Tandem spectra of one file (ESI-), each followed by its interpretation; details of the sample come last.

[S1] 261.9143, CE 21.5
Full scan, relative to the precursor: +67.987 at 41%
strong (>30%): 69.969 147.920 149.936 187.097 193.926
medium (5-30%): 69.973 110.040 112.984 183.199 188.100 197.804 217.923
Likely inorganic or metal-containing ion. It comes off at 1630 s.

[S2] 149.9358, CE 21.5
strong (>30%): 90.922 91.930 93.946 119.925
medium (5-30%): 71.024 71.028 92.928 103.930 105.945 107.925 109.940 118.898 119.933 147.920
Likely inorganic or metal-containing ion. It comes off at 1631 s.

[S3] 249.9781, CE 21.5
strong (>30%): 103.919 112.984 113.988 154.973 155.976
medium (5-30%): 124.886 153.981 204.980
Likely inorganic or metal-containing ion. The spectrum may be mixed. It comes off at 1630 s.

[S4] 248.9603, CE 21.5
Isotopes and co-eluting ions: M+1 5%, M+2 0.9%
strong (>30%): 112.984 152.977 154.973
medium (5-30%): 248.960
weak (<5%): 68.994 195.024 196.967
Likely inorganic or metal-containing ion. It comes off at 1631 s.

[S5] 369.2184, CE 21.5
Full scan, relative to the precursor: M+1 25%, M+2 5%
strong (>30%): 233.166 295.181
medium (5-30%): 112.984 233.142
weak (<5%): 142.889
Best ion formula, uncertain: C22H29N2O3-. A better scan would help confirm this. It comes off at 1631 s.
Peak assignments: m/z 233.166 C14H21N2O-; m/z 295.181 C19H23N2O- loss of C3H6O2

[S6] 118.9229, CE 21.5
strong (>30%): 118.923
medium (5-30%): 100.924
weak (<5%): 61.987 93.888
Likely inorganic or metal-containing ion. A better scan would help confirm this. The spectrum may be mixed. It comes off at 1632 s.

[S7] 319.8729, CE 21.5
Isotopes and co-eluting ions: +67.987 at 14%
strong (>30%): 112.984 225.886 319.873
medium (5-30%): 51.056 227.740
Likely inorganic or metal-containing ion. It comes off at 1632 s.

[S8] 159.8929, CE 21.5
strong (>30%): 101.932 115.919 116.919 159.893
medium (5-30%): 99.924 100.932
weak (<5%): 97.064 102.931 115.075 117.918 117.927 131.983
Likely inorganic or metal-containing ion. The spectrum may be mixed. It comes off at 1630 s.

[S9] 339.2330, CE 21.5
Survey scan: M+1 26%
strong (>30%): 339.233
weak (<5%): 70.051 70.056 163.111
Composition C23H31O2-; not identified further. A better scan would help confirm this. It comes off at 1631 s.

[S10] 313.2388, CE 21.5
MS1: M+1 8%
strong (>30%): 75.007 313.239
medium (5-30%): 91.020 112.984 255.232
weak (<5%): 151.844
Likely formula C18H34O4 ([M-H]-, ion C18H33O4-). Some main peaks are unassigned, so the spectrum may be mixed. It comes off at 1632 s.

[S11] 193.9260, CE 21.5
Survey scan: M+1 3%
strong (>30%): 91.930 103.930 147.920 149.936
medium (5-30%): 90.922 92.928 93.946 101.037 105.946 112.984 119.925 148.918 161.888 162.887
Likely inorganic or metal-containing ion. It comes off at 1631 s.

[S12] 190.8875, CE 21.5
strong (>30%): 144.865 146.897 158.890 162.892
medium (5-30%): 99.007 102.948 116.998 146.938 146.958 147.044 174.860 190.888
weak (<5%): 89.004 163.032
Likely inorganic or metal-containing ion. The spectrum may be mixed. It comes off at 1630 s.

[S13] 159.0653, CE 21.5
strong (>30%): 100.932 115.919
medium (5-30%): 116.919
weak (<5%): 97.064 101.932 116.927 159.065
Likely inorganic or metal-containing ion. The spectrum may be mixed. It comes off at 1632 s.

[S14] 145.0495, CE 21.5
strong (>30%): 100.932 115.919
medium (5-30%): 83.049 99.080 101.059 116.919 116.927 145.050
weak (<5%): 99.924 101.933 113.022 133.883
Likely inorganic or metal-containing ion. The spectrum may be mixed. It comes off at 1633 s.

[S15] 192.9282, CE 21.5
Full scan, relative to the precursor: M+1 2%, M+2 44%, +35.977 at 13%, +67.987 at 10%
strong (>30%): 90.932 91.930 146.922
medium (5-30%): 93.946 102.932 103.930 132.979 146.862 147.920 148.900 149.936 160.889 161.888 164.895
Likely inorganic or metal-containing ion. It comes off at 1631 s.

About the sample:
Sample origin: Solanum lycopersicum
Mass spectrometer: Thermo Q Exactive Plus Orbitrap
Material: roots
Strain: Moneymaker
Extract: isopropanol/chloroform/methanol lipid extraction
Treatment: control (no waterlogging)
Method: C30 reversed phase, negative mode
Dataset: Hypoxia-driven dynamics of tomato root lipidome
